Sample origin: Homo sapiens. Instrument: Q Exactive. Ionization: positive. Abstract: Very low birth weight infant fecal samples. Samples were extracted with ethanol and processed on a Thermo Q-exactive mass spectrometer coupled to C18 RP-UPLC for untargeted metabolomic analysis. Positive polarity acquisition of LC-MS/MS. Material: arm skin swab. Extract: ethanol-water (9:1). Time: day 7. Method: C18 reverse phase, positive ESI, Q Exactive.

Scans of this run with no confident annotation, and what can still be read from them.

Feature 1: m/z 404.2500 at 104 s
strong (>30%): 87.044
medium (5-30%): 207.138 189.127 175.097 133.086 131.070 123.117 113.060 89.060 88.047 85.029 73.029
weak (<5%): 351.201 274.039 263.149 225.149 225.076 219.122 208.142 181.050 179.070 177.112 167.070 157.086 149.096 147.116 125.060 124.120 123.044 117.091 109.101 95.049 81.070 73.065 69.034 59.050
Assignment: Ion formula probably C16H38NO10+. This ion alone may not settle the call. Confidence 0.52.
Fragment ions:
  351.201 C16H31O8+ loss of 2 H2O + NH3
  207.138 C13H19O2+
  189.127 C13H17O+
  181.050 C9H9O4+
  175.097 C8H15O4+
  133.086 C6H13O3+
  131.070 C6H11O3+
  123.117 C9H15+
  113.060 C6H9O2+
  89.060 C4H9O2+
  87.044 C4H7O2+
  85.029 C4H5O2+
  73.029 C3H5O2+

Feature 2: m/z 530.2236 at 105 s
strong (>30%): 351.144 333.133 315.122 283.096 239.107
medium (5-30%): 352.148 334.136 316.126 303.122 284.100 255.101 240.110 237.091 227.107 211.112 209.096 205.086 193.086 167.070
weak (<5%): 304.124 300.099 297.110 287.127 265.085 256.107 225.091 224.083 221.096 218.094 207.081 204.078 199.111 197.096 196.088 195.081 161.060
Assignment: Ion formula probably C24H36NO12+. Confidence 0.59.
Fragment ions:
  351.144 C18H23O7+
  333.133 C18H21O6+
  303.122 C17H19O5+
  283.096 C17H15O4+
  255.101 C16H15O3+
  239.107 C16H15O2+
  237.091 C16H13O2+
  227.107 C15H15O2+
  225.091 C15H13O2+
  211.112 C15H15O+
  209.096 C15H13O+
  205.086 C12H13O3+
  193.086 C11H13O3+
  167.070 C9H11O3+

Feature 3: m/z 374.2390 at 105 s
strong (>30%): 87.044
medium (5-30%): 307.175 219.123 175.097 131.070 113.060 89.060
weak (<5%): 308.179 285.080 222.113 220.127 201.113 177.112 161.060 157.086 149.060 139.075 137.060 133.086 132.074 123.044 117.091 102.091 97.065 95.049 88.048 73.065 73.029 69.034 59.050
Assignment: Ion formula probably C15H36NO9+. Confidence 0.66.
Fragment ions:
  307.175 C14H27O7+ loss of CH9NO2
  175.097 C8H15O4+
  137.060 C8H9O2+
  131.070 C6H11O3+
  113.060 C6H9O2+
  89.060 C4H9O2+
  87.044 C4H7O2+
  73.029 C3H5O2+
Possible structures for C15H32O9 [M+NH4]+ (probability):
  41% COC(O)COCCOCCOCCOCCOCCOCCO
  59% none of these

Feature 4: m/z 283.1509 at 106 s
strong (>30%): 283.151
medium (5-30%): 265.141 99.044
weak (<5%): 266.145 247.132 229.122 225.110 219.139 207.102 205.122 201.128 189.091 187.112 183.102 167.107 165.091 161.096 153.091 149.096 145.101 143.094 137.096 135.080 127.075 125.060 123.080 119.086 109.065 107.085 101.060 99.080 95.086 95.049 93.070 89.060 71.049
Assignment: Likely formula C13H24O5 ([M+Na]+, ion C13H24NaO5+). Confidence 0.76.
Fragment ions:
  283.151 precursor
  265.141 C13H22NaO4+ loss of H2O
  225.110 C10H18NaO4+ loss of C3H6O
  205.122 C13H17O2+ loss of H7NaO3
  183.102 C10H15O3+
  165.091 C10H13O2+
  123.080 C8H11O+
  109.065 C7H9O+
  99.080 C6H11O+
  99.044 C5H7O2+

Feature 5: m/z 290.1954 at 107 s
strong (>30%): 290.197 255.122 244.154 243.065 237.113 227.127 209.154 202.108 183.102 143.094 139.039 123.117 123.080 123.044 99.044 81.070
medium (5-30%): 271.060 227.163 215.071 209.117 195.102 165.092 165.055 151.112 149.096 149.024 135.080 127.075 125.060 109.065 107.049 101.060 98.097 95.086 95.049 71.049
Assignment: Ion formula probably C14H28NO5+. This scan alone may not settle the call. Confidence 0.72.
Fragment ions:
  290.197 precursor
  244.154 C12H22NO4+ loss of C2H6O
  209.154 C13H21O2+ loss of CH7NO3
  209.117 C12H17O3+ loss of C2H11NO2
  202.108 C9H16NO4+ loss of C5H12O
  195.102 C11H15O3+ loss of C3H13NO2
  151.112 C10H15O+
  149.096 C10H13O+
  139.039 C7H7O3+
  135.080 C9H11O+
  127.075 C7H11O2+
  125.060 C7H9O2+
  123.117 C9H15+
  123.080 C8H11O+
  123.044 C7H7O2+
  109.065 C7H9O+
  107.049 C7H7O+
  101.060 C5H9O2+
  99.044 C5H7O2+
  98.097 C6H12N+
  95.086 C7H11+
  95.049 C6H7O+
  81.070 C6H9+
  71.049 C4H7O+

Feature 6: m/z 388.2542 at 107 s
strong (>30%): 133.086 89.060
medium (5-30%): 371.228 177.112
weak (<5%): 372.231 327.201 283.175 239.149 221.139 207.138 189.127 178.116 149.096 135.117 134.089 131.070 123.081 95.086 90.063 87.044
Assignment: [M+NH4]+ of C16H34O9, probably Octaethylene glycol, OCCOCCOCCOCCOCCOCCOCCOCCO. Class: Organooxygen compounds. Confidence 0.90.
Fragment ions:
  371.228 C16H35O9+ loss of NH3
  177.112 C8H17O4+ from *CCOCCOCCOCCO
  133.086 C6H13O3+ from *CCOCCOCCO
  89.060 C4H9O2+ from *CCOCCO
Possible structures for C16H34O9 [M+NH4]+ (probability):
  90% Octaethylene glycol, OCCOCCOCCOCCOCCOCCOCCOCCO
  10% none of these

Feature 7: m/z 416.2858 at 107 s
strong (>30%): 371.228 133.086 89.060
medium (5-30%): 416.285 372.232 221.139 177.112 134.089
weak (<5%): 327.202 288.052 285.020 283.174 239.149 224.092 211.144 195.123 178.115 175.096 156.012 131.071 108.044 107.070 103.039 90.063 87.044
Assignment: Likely formula C18H38O9 ([M+NH4]+, ion C18H42NO9+). Class: Organooxygen compounds. Confidence 0.84.
Fragment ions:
  416.285 precursor
  371.228 C16H35O9+ loss of C2H7N
  283.174 C12H27O7+
  221.139 C10H21O5+
  177.112 C8H17O4+
  133.086 C6H13O3+
  89.060 C4H9O2+
  87.044 C4H7O2+
Possible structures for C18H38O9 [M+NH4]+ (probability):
  41% 3,6,9,12,15,18,21,24-octaoxahexacosan-1-ol, CCOCCOCCOCCOCCOCCOCCOCCOCCO
  59% none of these

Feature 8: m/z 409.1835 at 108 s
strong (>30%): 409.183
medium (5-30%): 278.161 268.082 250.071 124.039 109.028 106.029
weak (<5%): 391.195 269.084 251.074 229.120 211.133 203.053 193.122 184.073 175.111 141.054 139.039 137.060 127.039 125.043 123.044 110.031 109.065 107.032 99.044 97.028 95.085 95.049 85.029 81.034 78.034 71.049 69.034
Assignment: Ion formula C16H34KO9+; adduct and structure open. This ion alone may not settle the call.

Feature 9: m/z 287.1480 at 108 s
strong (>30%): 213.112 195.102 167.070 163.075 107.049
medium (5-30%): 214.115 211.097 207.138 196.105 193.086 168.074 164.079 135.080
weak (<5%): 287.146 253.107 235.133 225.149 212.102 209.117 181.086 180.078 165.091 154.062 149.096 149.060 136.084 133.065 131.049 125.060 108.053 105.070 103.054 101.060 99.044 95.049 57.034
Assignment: Likely formula C14H22O6 ([M+H]+, ion C14H23O6+). Confidence 0.87.
Fragment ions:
  287.146 precursor
  213.112 C11H17O4+ loss of C3H6O2
  211.097 C11H15O4+ loss of C3H8O2
  207.138 C13H19O2+ loss of CH4O4
  195.102 C11H15O3+ loss of C3H8O3
  193.086 C11H13O3+ loss of C3H10O3
  167.070 C9H11O3+
  135.080 C9H11O+
  107.049 C7H7O+
Possible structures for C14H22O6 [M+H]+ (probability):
  14% COc1cc(CCCO)cc(OC)c1OC(CO)CO
  86% none of these

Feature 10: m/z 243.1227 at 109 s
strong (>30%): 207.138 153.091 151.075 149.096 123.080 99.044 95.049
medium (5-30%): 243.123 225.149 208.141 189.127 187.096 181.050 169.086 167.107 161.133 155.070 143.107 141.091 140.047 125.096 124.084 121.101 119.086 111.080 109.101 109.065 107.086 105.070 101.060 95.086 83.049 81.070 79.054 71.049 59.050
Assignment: Likely formula C12H18O5 ([M+H]+, ion C12H19O5+). Confidence 0.87.
Fragment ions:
  243.123 precursor
  187.096 C9H15O4+ loss of C3H4O
  181.050 C9H9O4+ loss of C3H10O
  169.086 C9H13O3+ loss of C3H6O2
  167.107 C10H15O2+ loss of C2H4O3
  155.070 C8H11O3+ loss of C4H8O2
  153.091 C9H13O2+ loss of C3H6O3
  151.075 C9H11O2+ loss of C3H8O3
  149.096 C10H13O+ loss of C2H6O4
  143.107 C8H15O2+
  141.091 C8H13O2+
  140.047 C7H8O3+•
  125.096 C8H13O+
  123.080 C8H11O+
  121.101 C9H13+
  119.086 C9H11+
  111.080 C7H11O+
  109.101 C8H13+
  109.065 C7H9O+
  107.086 C8H11+
  105.070 C8H9+
  101.060 C5H9O2+
  99.044 C5H7O2+
  95.086 C7H11+
  95.049 C6H7O+
  83.049 C5H7O+
  81.070 C6H9+
  79.054 C6H7+
  71.049 C4H7O+
  59.050 C3H7O+

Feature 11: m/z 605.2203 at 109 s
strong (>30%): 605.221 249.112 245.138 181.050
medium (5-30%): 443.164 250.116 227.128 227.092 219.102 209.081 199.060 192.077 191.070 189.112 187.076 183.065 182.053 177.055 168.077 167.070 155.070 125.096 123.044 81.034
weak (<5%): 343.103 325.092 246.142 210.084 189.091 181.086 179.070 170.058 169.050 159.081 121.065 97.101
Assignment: Likely Lyoniresinol 9'-glucoside, COc1cc(C2c3c(cc(OC)c(O)c3OC)CC(CO)C2COC2OC(CO)C(O)C(O)C2O)cc(OC)c1O or a close isomer (C28H38O13, [M+Na]+). This scan alone may not settle the call. Confidence 0.71.
Fragment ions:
  605.221 precursor
  249.112 C14H17O4+
  245.138 C12H21O5+
  227.128 C12H19O4+
  227.092 C11H15O5+
  219.102 C13H15O3+
  209.081 C11H13O4+
  199.060 C9H11O5+
  191.070 C11H11O3+
  189.112 C9H17O4+
  187.076 C12H11O2+
  183.065 C9H11O4+
  181.050 C9H9O4+
  177.055 C10H9O3+
  167.070 C9H11O3+
  155.070 C8H11O3+
  125.096 C8H13O+
  123.044 C7H7O2+
  81.034 C5H5O+
Possible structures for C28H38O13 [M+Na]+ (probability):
  40% Lyoniresinol 9'-glucoside, COc1cc(C2c3c(cc(OC)c(O)c3OC)CC(CO)C2COC2OC(CO)C(O)C(O)C2O)cc(OC)c1O
  4% Lyoniresinol 9-glucoside, COc1cc(C2c3c(cc(OC)c(O)c3OC)CC(COC3OC(CO)C(O)C(O)C3O)C2CO)cc(OC)c1O
  56% none of these

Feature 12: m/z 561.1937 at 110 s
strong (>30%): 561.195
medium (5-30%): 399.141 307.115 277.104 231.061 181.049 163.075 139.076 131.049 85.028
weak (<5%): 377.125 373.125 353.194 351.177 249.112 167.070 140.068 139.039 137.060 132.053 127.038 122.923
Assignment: Likely formula C26H34O12 ([M+Na]+, ion C26H34NaO12+). This scan alone may not settle the call. Confidence 0.87.
Fragment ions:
  561.195 precursor
  399.141 C20H24NaO7+
  377.125 C19H21O8+
  373.125 C18H22NaO7+
  351.177 C17H28NaO6+
  307.115 C14H20NaO6+
  277.104 C13H18NaO5+
  249.112 C14H17O4+
  181.049 C9H9O4+
  167.070 C9H11O3+
  163.075 C10H11O2+
  139.076 C8H11O2+
  139.039 C7H7O3+
  137.060 C8H9O2+
  131.049 C9H7O+
  127.038 C6H7O3+
  85.028 C4H5O2+

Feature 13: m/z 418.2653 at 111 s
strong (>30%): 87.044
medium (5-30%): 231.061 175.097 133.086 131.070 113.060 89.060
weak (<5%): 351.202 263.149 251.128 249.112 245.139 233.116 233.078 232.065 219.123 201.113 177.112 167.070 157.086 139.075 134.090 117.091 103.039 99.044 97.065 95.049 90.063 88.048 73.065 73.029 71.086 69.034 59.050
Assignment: [M+NH4]+ of C17H36O10; a weak lead is COC(O)COCCOCCOCCOCCOCCOCCOCCO or something close to it. Confidence 0.50.
Fragment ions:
  351.202 C16H31O8+ loss of CH9NO2
  175.097 C8H15O4+
  133.086 C6H13O3+
  131.070 C6H11O3+
  113.060 C6H9O2+
  89.060 C4H9O2+
  87.044 C4H7O2+
  73.029 C3H5O2+
Possible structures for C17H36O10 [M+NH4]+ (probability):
  17% COC(O)COCCOCCOCCOCCOCCOCCOCCO
  83% none of these

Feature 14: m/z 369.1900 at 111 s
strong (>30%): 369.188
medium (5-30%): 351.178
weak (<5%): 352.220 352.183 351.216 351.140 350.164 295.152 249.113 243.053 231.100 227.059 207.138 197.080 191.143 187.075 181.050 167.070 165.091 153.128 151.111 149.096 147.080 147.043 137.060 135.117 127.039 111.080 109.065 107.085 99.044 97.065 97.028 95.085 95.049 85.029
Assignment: Low-mass fragments fit 153.128 C10H17O+, 135.117 C10H15+, 127.039 C6H7O3+, 107.085 C8H11+, 97.065 C6H9O+, 97.028 C5H5O2+, 95.085 C7H11+, 95.049 C6H7O+, 85.029 C4H5O2+.

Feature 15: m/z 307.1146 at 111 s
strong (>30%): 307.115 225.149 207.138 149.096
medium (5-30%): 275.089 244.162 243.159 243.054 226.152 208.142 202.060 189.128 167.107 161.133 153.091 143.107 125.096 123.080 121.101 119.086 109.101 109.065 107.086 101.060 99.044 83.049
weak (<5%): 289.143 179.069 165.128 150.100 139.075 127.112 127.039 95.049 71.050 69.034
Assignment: Ion formula probably C14H20NaO6+. This ion alone may not settle the call. Confidence 0.67.
Fragment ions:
  307.115 precursor
  275.089 C13H16NaO5+ loss of CH4O
  202.060 C10H11NaO3+•
  189.128 C13H17O+
  167.107 C10H15O2+
  165.128 C11H17O+
  161.133 C12H17+
  153.091 C9H13O2+
  149.096 C10H13O+
  143.107 C8H15O2+
  139.075 C8H11O2+
  125.096 C8H13O+
  123.080 C8H11O+
  121.101 C9H13+
  119.086 C9H11+
  109.101 C8H13+
  109.065 C7H9O+
  107.086 C8H11+
  101.060 C5H9O2+
  99.044 C5H7O2+
  95.049 C6H7O+
  83.049 C5H7O+
  71.050 C4H7O+
  69.034 C4H5O+
